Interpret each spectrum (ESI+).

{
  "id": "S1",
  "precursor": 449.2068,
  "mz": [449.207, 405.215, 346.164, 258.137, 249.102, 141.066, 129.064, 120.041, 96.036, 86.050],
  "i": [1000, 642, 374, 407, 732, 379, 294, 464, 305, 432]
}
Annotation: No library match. No formula scored well. Neutral losses: CO2 to 405.215. tR 138 s.

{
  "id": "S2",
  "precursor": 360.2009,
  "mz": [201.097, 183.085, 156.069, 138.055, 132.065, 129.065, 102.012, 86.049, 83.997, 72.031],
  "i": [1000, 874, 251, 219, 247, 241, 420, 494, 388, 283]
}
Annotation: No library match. No formula scored well. Small ions: 132.065 C5H10NO3+. tR 149 s.

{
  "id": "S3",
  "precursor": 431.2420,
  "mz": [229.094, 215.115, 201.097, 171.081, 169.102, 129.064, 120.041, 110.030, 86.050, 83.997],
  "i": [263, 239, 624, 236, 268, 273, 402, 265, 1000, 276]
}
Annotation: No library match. No formula scored well. Small ions: 169.102 C13H13+. tR 166 s.

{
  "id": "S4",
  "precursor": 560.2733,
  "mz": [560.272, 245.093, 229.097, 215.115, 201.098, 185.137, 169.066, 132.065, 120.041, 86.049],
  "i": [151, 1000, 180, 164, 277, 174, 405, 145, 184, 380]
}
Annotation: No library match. No formula scored well. Small ions: 132.065 C5H10NO3+. tR 168 s.

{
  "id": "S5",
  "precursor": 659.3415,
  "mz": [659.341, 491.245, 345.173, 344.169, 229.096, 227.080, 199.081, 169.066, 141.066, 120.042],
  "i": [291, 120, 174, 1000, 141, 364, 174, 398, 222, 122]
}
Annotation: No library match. Candidate ion formulas, none certain: C31H51N2O13+ (97% of fragment height). tR 184 s.

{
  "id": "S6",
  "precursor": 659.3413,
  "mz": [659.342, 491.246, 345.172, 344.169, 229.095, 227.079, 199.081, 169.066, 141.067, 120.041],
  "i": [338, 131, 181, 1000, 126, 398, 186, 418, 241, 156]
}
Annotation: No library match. Candidate ion formulas, none certain: C31H51N2O13+ (97% of fragment height). tR 186 s.

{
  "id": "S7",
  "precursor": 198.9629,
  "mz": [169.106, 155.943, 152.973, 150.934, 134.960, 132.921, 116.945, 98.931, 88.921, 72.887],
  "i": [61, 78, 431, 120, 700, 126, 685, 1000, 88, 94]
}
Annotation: Likely inorganic or metal-containing ion. Confidence 0.80. tR 257 s.

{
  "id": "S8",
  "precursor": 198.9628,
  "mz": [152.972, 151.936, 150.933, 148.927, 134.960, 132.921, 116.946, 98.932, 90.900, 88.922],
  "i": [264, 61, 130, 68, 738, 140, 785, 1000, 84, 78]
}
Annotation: Likely inorganic or metal-containing ion. Confidence 0.80. tR 260 s.

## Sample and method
Sample origin: Paenibacillus peoriae
Acquired on: impact HD
Preparation in this study: Culture extracts by C18 SPE, resuspended in 80% methanol with amitriptyline standard; UltiMate 3000 UPLC, Kinetex C18 column (50x2.1 mm), Maxis Q-TOF, ESI positive, 5-100% acetonitrile gradient.
Sample: extract: water; setting: growth temperature 28 C; medium: DSMZ medium 1; strain: DSM 8320
Project: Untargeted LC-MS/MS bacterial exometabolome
